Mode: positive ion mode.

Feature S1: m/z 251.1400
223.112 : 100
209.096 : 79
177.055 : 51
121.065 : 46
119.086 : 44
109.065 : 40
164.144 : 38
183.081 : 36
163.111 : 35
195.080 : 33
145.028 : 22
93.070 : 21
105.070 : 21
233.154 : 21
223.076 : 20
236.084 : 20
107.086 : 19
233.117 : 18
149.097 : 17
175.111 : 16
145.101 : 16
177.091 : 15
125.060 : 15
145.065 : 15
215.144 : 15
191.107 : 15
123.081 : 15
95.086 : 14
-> Small ions: 164.144 C11H18N+, 163.111 C11H15O+, 145.101 C11H13+, 125.060 C7H9O2+, 123.081 C8H11O+, 121.065 C8H9O+, 119.086 C9H11+, 109.065 C7H9O+, 107.086 C8H11+, 105.070 C8H9+, 95.086 C7H11+, 93.070 C7H9+. No formula scored well. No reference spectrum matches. It comes off at 203 s.

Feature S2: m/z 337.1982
337.198 : 100 <C17H30NaO5+ precursor>
319.188 : 3 <C17H28NaO4+>
221.079 : 2 <C10H14NaO4+>
319.151 : 2
123.080 : 1 <C8H11O+>
191.106 : 1
195.100 : 1
109.064 : 1 <C7H9O+>
119.085 : 1 <C9H11+>
93.070 : 1 <C7H9+>
109.101 : 1 <C8H13+>
125.096 : 1 <C8H13O+>
163.112 : 1 <C11H15O+>
95.049 : 1 <C6H7O+>
125.059 : 1 <C7H9O2+>
147.080 : 1 <C10H11O+>
85.064 : 1 <C5H9O+>
-> Ion formula probably C17H30NaO5+. It comes off at 206 s.

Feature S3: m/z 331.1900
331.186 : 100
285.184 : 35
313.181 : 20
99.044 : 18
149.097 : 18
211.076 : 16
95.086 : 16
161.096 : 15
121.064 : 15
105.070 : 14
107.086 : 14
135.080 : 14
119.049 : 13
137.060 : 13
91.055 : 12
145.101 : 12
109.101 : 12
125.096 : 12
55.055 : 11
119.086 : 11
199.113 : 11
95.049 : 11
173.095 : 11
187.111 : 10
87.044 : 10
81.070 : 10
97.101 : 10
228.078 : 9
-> Precursor loses CH2O2 to 285.184. Small ions: 145.101 C11H13+, 137.060 C8H9O2+, 135.080 C9H11O+, 125.096 C8H13O+, 121.064 C8H9O+, 119.086 C9H11+, 109.101 C8H13+, 107.086 C8H11+, 105.070 C8H9+, 99.044 C5H7O2+, 97.101 C7H13+, 95.086 C7H11+, 95.049 C6H7O+, 91.055 C7H7+, 87.044 C4H7O2+, 81.070 C6H9+. Commonly read as 91.055 (benzyl or tropylium), though other structures fit. No formula scored well. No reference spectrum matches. It comes off at 208 s.

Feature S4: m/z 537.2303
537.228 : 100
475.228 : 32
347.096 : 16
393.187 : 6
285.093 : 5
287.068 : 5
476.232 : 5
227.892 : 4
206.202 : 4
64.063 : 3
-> C25H38NaO11+; most likely C25H38O11 as [M+Na]+. No structure assigned. It comes off at 208 s.

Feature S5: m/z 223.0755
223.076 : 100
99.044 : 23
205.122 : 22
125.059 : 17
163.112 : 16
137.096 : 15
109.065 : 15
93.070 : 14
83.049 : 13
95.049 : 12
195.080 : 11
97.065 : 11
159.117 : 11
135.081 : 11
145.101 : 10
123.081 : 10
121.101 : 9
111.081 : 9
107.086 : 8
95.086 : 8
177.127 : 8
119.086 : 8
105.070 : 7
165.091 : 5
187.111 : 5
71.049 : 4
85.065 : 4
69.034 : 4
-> C15H11O2+; most likely C15H10O2 as [M+H]+. No structure assigned. It comes off at 209 s.

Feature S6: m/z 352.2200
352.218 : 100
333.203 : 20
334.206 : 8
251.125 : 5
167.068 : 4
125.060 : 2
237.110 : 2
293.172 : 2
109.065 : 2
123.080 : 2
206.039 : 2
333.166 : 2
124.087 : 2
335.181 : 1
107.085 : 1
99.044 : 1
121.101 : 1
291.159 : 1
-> Small ions: 125.060 C7H9O2+, 124.087 C6H10N3+, 123.080 C8H11O+, 121.101 C9H13+, 109.065 C7H9O+, 107.085 C8H11+, 99.044 C5H7O2+. No formula scored well. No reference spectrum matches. It comes off at 209 s.

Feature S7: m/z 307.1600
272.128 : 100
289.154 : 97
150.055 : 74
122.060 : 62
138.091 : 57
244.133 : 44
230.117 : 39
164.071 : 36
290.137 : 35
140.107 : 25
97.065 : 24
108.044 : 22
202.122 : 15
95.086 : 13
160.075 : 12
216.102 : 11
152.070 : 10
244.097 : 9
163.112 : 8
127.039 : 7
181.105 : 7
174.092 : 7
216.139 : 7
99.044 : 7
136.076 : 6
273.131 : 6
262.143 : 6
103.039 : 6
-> Small ions: 140.107 C8H14NO+, 138.091 C8H12NO+, 136.076 C8H10NO+, 122.060 C7H8NO+, 108.044 C6H6NO+, 103.039 C4H7O3+, 99.044 C5H7O2+, 97.065 C6H9O+, 95.086 C7H11+. No formula scored well. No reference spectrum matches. It comes off at 210 s.

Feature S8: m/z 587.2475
107.049 : 100 <C7H7O+>
127.039 : 40 <C6H7O3+>
133.065 : 32 <C9H9O+>
187.112 : 23 <C13H15O+>
99.044 : 13 <C5H7O2+>
187.060 : 13 <C8H11O5+>
434.924 : 7
181.107 : 6 <C7H17O5+>
81.887 : 5
-> Ion formula probably C31H39O11+. It comes off at 213 s.

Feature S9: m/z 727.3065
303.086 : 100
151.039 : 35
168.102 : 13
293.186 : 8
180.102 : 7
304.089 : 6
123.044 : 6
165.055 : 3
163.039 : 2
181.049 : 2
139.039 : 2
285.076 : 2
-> Small ions: 123.044 C7H7O2+. Candidate ion formulas, none certain: C37H47N2O13+ (89% of fragment height). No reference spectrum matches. It comes off at 215 s.

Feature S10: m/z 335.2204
335.220 : 100 <C20H31O4+ precursor>
210.113 : 45
125.096 : 31 <C8H13O+>
109.064 : 31 <C7H9O+>
121.101 : 29 <C9H13+>
123.080 : 28 <C8H11O+>
317.211 : 27 <C20H29O3+>
125.059 : 17 <C7H9O2+>
317.175 : 16
95.085 : 15 <C7H11+>
93.070 : 15 <C7H9+>
107.085 : 15 <C8H11+>
99.044 : 14 <C5H7O2+>
149.096 : 13 <C10H13O+>
111.080 : 13 <C7H11O+>
161.097 : 12 <C11H13O+>
81.070 : 12 <C6H9+>
121.065 : 12 <C8H9O+>
173.096 : 12 <C12H13O+>
189.128 : 11 <C13H17O+>
165.091 : 11 <C10H13O2+>
207.137 : 11 <C13H19O2+>
175.112 : 10 <C12H15O+>
147.117 : 10 <C11H15+>
191.107 : 10 <C12H15O2+>
167.107 : 9 <C10H15O2+>
131.085 : 9 <C10H11+>
151.076 : 9 <C9H11O2+>
-> The ion is C20H31O4+. It comes off at 233 s.

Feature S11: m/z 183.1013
122.096 : 100
123.080 : 59 <C8H11O+>
99.044 : 58 <C5H7O2+>
125.060 : 49 <C7H9O2+>
137.096 : 47 <C9H13O+>
183.101 : 44 <C10H15O3+ precursor>
165.091 : 40 <C10H13O2+>
95.085 : 32 <C7H11+>
97.065 : 29 <C6H9O+>
119.085 : 25 <C9H11+>
95.049 : 25 <C6H7O+>
93.070 : 25 <C7H9+>
81.070 : 21 <C6H9+>
71.049 : 20 <C4H7O+>
147.080 : 19 <C10H11O+>
123.044 : 16 <C7H7O2+>
109.101 : 14 <C8H13+>
123.100 : 14
105.070 : 13 <C8H9+>
109.065 : 13 <C7H9O+>
155.106 : 11 <C9H15O2+>
164.107 : 7
136.076 : 7
67.055 : 6 <C5H7+>
127.075 : 6 <C7H11O2+>
83.049 : 5 <C5H7O+>
99.080 : 5 <C6H11O+>
125.096 : 5 <C8H13O+>
-> The ion is C10H15O3+. It comes off at 243 s.

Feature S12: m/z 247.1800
122.096 : 100 <C8H12N+>
124.087 : 56
161.096 : 20 <C11H13O+>
187.112 : 17 <C13H15O+>
145.101 : 10 <C11H13+>
119.086 : 10 <C9H11+>
205.122 : 10
159.117 : 10 <C12H15+>
229.123 : 9
189.091 : 8
126.092 : 8
85.028 : 8
163.111 : 8 <C11H15O+>
229.160 : 8
201.127 : 8 <C14H17O+>
83.086 : 7 <C6H11+>
123.080 : 7 <C8H11O+>
81.070 : 7 <C6H9+>
95.049 : 7 <C6H7O+>
147.081 : 7 <C10H11O+>
131.085 : 7 <C10H11+>
121.064 : 7 <C8H9O+>
159.081 : 7 <C11H11O+>
189.128 : 7 <C13H17O+>
133.101 : 6 <C10H13+>
121.101 : 6 <C9H13+>
107.085 : 6 <C8H11+>
105.070 : 6 <C8H9+>
-> Ion formula probably C15H23N2O+. It comes off at 246 s.

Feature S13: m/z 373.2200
83.086 : 100 <C6H11+>
97.101 : 52 <C7H13+>
55.055 : 43 <C4H7+>
175.097 : 42 <C8H15O4+>
125.096 : 41 <C8H13O+>
111.080 : 36 <C7H11O+>
245.137 : 20 <C12H21O5+>
189.112 : 18 <C9H17O4+>
69.070 : 17 <C5H9+>
107.085 : 16 <C8H11+>
373.225 : 16 <C19H33O7+ precursor>
129.091 : 15 <C7H13O2+>
157.086 : 15 <C8H13O3+>
79.054 : 15 <C6H7+>
81.070 : 14 <C6H9+>
67.054 : 13 <C5H7+>
139.075 : 10 <C8H11O2+>
93.070 : 7 <C7H9+>
213.112 : 6 <C11H17O4+>
147.080 : 3
135.080 : 3
95.086 : 3
171.102 : 3
231.123 : 3
69.034 : 3
199.132 : 3
355.264 : 3
121.064 : 3
-> Ion formula probably C19H33O7+. It comes off at 247 s.

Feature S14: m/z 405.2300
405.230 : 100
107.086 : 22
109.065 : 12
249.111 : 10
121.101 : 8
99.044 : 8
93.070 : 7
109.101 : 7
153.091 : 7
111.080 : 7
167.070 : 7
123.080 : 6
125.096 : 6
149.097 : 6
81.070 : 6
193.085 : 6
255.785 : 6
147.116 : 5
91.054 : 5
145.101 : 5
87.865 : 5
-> Small ions: 167.070 C9H11O3+, 149.097 C10H13O+, 145.101 C11H13+, 125.096 C8H13O+, 123.080 C8H11O+, 121.101 C9H13+, 111.080 C7H11O+, 109.101 C8H13+, 109.065 C7H9O+, 107.086 C8H11+, 99.044 C5H7O2+, 93.070 C7H9+, 91.054 C7H7+, 81.070 C6H9+. Commonly read as 91.054 (benzyl or tropylium), though other structures fit. No formula scored well. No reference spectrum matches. It comes off at 252 s.

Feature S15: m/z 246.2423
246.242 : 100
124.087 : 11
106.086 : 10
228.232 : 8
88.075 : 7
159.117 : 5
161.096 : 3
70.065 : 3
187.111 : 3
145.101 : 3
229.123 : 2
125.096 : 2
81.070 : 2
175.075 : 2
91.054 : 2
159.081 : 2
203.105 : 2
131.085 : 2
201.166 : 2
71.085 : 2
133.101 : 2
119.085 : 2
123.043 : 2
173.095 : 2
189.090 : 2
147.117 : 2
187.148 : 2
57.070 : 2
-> C14H32NO2+; most likely C14H31NO2 as [M+H]+. No structure assigned. It comes off at 256 s.

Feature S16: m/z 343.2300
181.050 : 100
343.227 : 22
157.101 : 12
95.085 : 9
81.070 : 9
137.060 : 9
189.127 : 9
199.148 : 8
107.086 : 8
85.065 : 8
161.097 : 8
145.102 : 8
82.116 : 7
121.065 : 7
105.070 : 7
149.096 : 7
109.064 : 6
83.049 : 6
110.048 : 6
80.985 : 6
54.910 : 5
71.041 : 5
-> Small ions: 137.060 C8H9O2+, 121.065 C8H9O+, 109.064 C7H9O+, 107.086 C8H11+, 105.070 C8H9+, 95.085 C7H11+, 85.065 C5H9O+, 83.049 C5H7O+, 81.070 C6H9+. No formula scored well. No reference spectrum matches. It comes off at 260 s.

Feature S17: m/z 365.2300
365.231 : 100 <C21H33O5+ precursor>
99.044 : 27 <C5H7O2+>
107.086 : 13 <C8H11+>
109.065 : 13 <C7H9O+>
127.112 : 13 <C8H15O+>
347.222 : 13 <C21H31O4+>
93.070 : 13 <C7H9+>
123.080 : 12 <C8H11O+>
81.070 : 11 <C6H9+>
137.096 : 10 <C9H13O+>
71.049 : 10 <C4H7O+>
125.096 : 9 <C8H13O+>
175.112 : 9 <C12H15O+>
133.100 : 8 <C10H13+>
153.090 : 8 <C9H13O2+>
193.123 : 8 <C12H17O2+>
249.145 : 8
149.096 : 8 <C10H13O+>
254.911 : 7
347.182 : 7
113.060 : 7 <C6H9O2+>
223.133 : 7 <C13H19O3+>
291.196 : 7 <C18H27O3+>
145.102 : 7 <C11H13+>
183.138 : 7 <C11H19O2+>
165.090 : 7 <C10H13O2+>
123.043 : 7 <C7H7O2+>
131.085 : 7 <C10H11+>
-> Ion formula probably C21H33O5+. This scan alone may not settle the call. It comes off at 265 s.

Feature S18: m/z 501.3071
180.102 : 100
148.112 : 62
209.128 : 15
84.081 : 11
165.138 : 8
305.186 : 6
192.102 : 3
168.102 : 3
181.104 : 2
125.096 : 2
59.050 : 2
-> Small ions: 165.138 C10H17N2+, 148.112 C10H14N+, 84.081 C5H10N+. No formula scored well. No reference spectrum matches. It comes off at 274 s.

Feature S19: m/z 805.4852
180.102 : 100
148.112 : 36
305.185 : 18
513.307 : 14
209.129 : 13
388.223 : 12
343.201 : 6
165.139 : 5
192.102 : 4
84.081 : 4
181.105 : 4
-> Small ions: 165.139 C10H17N2+, 148.112 C10H14N+. No formula scored well. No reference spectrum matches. It comes off at 275 s.

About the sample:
Source: Homo sapiens
Mass spectrometer: Q Exactive
Method: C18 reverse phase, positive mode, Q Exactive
Material: stool
Time: visit 2
Extract: ethanol-water (9:1)
Treatment: sleep restriction/sleep loss
Project: ONR Primary - Stool
